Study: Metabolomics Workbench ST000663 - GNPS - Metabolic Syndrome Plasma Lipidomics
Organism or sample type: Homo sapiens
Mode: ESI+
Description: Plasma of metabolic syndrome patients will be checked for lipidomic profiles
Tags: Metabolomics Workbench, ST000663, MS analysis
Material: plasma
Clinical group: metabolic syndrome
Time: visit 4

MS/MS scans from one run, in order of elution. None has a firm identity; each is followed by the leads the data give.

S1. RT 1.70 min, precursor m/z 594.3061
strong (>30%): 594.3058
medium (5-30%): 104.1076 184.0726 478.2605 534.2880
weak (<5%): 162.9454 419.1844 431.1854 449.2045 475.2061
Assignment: Precursor loses C2H4O2 to 534.2880. Low-mass fragments fit 104.1076 C5H14NO+. Possible markers: 104.1076 (choline).

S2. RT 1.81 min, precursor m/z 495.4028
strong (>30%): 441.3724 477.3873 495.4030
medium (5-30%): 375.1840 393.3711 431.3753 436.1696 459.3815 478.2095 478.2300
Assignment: Precursor loses 3 H2O to 441.3724. Best ion formula, uncertain: C30H55O5+.

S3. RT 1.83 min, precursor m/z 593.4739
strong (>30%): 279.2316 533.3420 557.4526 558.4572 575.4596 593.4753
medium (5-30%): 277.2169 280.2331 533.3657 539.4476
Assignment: Precursor loses 3 H2O to 539.4476. The ion is C36H65O6+. A better scan would help confirm this.

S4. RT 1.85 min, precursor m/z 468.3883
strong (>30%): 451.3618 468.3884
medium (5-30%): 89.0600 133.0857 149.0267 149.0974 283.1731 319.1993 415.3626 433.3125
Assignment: Ion C24H54NO7+, likely [M+NH4]+ of C24H50O7; structure open. Class: Organooxygen compounds. A better scan would help confirm this. Estimated probability 0.91.
Candidates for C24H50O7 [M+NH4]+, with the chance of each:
- Hexaethylene glycol monododecyl ether, CCCCCCCCCCCCOCCOCCOCCOCCOCCOCCO, p=41%
- CCCCCCCCCCC(C)OCCOCCOCCOCCOCCOCCO (in silico), p=4%
- CCCCCCCC(CCCC)OCCOCCOCCOCCOCCOCCO, p=3%
- something else, p=52%

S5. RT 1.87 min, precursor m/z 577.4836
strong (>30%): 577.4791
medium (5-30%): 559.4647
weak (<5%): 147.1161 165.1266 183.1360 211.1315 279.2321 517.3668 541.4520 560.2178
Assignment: Best ion formula, uncertain: C36H65O5+. A better scan would help confirm this.

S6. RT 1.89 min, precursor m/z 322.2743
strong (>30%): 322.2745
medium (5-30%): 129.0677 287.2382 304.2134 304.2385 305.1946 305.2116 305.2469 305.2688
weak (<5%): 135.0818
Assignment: Precursor loses H2O + NH3 to 287.2382. Best ion formula, uncertain: C20H36NO2+. A better scan would help confirm this.

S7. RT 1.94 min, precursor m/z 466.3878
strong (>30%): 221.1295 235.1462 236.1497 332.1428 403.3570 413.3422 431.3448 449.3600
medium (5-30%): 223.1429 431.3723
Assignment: The ion is C28H52NO4+. A better scan would help confirm this.

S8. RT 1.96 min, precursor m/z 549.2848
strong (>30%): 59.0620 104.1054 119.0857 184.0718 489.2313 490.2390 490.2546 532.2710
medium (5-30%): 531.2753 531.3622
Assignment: Precursor loses H2O to 531.2753. Low-mass fragments fit 119.0857 C9H11+.

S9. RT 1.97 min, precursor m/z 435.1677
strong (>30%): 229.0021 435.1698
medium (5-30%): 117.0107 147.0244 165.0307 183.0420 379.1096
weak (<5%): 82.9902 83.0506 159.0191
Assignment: Ion C19H33O7P2+, likely [M+H]+ of C19H32O7P2; structure open. Estimated probability 0.81.
Candidates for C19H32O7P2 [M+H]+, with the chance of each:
- CC(C)(C)c1ccc(OP2OCC(CO)(COP(O)O)CO2)c(C(C)(C)C)c1 (in silico), p=18%
- something else, p=82%

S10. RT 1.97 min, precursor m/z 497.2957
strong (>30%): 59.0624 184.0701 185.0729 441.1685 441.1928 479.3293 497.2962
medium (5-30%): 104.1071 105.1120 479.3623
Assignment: Low-mass fragments fit 104.1071 C5H14NO+. Possible markers: 104.1071 (choline).

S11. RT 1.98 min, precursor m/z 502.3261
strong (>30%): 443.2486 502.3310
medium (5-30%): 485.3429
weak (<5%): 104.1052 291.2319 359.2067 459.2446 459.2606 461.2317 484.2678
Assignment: Best ion formula, uncertain: C24H50NNaO6P+. A better scan would help confirm this.

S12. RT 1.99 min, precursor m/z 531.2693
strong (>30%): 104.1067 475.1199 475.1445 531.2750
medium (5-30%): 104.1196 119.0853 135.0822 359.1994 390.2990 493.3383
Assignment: Low-mass fragments fit 119.0853 C9H11+, 104.1067 C5H14NO+. Possible markers: 104.1067 (choline).

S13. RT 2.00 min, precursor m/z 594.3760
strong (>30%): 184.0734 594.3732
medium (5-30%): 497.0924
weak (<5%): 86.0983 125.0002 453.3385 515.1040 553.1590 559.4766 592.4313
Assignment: Likely the lipid PC 21:1;O (C29H56NO9P, [M+H]+). Estimated probability 0.80.

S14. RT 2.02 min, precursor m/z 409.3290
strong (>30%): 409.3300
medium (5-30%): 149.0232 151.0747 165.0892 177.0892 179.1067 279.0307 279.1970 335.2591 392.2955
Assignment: Best ion formula, uncertain: C25H45O4+. A better scan would help confirm this.

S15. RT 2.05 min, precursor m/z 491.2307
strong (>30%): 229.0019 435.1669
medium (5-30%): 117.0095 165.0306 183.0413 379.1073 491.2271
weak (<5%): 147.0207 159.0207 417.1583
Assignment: Best ion formula, uncertain: C23H41O7P2+.

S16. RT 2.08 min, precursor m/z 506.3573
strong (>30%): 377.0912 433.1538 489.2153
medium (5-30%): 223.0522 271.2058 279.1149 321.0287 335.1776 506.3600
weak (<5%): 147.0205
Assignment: Best ion formula, uncertain: C26H53NO6P+. Much of the strong signal is not assigned to this ion.

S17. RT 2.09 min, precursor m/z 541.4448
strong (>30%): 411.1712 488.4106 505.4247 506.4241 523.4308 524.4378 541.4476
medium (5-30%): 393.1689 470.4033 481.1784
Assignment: Precursor loses 2 H2O to 505.4247. Best ion formula, uncertain: C32H61O6+.

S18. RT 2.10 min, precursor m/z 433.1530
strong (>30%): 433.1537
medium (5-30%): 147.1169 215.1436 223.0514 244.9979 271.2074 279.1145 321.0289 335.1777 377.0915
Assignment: Precursor loses C4H8 to 377.0915, H3PO4 to 335.1777. Low-mass fragments fit 147.1169 C11H15+.

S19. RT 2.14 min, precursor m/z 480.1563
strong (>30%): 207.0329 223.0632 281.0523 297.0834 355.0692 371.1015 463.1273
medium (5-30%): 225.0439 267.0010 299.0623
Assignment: No annotation.

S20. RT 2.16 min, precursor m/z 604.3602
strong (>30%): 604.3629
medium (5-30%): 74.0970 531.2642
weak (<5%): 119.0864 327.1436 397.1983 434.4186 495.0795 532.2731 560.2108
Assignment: Low-mass fragments fit 119.0864 C9H11+, 74.0970 C4H12N+.

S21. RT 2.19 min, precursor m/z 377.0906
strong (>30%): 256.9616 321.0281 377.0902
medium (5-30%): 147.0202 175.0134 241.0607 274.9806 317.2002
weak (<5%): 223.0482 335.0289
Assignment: Probably not a sample metabolite as such: iron adduct ion, FeC17H23NO5+. Estimated probability 0.82.

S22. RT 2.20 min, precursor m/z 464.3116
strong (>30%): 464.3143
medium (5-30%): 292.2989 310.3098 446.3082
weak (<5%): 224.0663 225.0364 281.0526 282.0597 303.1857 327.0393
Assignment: Likely the lipid LPE O-18:2 (C23H46NO6P, [M+H]+). A better scan would help confirm this. Estimated probability 0.80.

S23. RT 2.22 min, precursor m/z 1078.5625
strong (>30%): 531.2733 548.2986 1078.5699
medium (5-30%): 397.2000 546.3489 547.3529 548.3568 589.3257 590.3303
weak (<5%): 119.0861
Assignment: Best ion formula, uncertain: C66H80NO12+. This ion alone may not settle the call. Much of the strong signal is not assigned to this ion.

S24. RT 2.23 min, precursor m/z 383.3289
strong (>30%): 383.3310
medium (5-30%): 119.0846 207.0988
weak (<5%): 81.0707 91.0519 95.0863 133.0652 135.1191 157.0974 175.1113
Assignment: Best ion formula, uncertain: C27H43O+. The call may need more than this one scan.

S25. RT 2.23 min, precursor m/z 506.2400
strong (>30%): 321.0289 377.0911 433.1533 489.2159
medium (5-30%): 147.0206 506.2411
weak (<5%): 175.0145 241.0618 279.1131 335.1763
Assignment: Precursor loses NH3 to 489.2159. Ion C23H42NO7P2+, likely [M+NH4]+ of C23H38O7P2; structure open. Estimated probability 0.81.
Candidates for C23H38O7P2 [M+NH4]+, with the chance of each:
- CC(C)(C)c1cc(C(C)(C)C)c(OP2OCC3(CO2)COP(=O)(O)OC3)c(C(C)(C)C)c1 (in silico), p=18%
- something else, p=82%

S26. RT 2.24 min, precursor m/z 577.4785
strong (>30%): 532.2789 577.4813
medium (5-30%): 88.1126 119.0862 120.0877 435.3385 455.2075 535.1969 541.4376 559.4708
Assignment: Precursor loses H2O to 559.4708. Best ion formula, uncertain: C36H65O5+. A better scan would help confirm this.

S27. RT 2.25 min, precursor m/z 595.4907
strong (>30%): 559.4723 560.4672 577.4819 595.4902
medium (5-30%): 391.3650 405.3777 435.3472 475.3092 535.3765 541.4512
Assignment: Precursor loses H2O to 577.4819, 2 H2O to 559.4723. Best ion formula, uncertain: C36H67O6+.

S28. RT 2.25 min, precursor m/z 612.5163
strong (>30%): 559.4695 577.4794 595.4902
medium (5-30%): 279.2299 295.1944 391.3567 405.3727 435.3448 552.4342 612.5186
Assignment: Precursor loses NH3 to 595.4902. Best ion formula, uncertain: C36H70NO6+. This ion alone may not settle the call.

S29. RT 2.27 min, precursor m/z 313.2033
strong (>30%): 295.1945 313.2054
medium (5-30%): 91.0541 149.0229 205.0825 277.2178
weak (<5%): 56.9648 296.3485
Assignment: Precursor loses H2O to 295.1945. Low-mass fragments fit 91.0541 C7H7+. Candidate ion formulas, none certain: C16H30N2O2P+, score 0.49.

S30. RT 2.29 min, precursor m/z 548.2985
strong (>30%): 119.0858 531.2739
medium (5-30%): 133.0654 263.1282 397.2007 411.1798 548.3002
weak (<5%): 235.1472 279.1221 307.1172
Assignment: Precursor loses NH3 to 531.2739. Ion C33H42NO6+, likely [M+NH4]+ of C33H38O6; structure open. Estimated probability 0.90.

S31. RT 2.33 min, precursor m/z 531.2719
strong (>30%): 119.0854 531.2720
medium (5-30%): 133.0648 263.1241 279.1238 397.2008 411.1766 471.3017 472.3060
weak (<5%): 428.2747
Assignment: Best ion formula, uncertain: C33H39O6+. This ion alone may not settle the call. Estimated probability 0.85.

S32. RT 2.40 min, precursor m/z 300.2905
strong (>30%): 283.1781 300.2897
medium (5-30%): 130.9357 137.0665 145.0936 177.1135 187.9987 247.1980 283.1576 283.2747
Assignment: Best ion formula, uncertain: C18H38NO2+. A better scan would help confirm this.

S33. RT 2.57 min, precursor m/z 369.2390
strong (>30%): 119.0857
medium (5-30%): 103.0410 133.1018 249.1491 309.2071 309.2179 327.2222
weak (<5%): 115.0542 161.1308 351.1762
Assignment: Low-mass fragments fit 133.1018 C10H13+, 119.0857 C9H11+.

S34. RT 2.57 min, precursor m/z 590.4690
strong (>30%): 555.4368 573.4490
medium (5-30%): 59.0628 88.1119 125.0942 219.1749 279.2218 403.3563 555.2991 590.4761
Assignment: Precursor loses H2O + NH3 to 555.4368. Low-mass fragments fit 88.1119 C5H14N+.
